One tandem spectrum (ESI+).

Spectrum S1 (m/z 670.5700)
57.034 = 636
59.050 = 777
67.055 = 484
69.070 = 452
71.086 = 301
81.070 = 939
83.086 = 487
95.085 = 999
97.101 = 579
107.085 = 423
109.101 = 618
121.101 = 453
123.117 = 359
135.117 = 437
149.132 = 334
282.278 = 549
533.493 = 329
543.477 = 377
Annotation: By mass alone: 149.132 C11H17+, 123.117 C9H15+, 109.101 C8H13+, 107.085 C8H11+, 97.101 C7H13+, 95.085 C7H11+, 83.086 C6H11+, 81.070 C6H9+, 71.086 C5H11+, 69.070 C5H9+, 67.055 C5H7+, 59.050 C3H7O+, 57.034 C3H5O+. It comes off at 388 s.

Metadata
Sample origin: Homo sapiens
Instrument: Q Exactive
Study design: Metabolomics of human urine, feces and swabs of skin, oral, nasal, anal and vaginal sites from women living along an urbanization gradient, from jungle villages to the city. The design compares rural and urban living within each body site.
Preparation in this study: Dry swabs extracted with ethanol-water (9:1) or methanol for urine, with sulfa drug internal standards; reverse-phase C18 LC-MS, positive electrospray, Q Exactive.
Extract: ethanol-water (9:1)
Method: C18 positive ESI, Q Exactive
Clinical group: healthy
Material: feces
Data set: Amerindians UrbanizationGradient
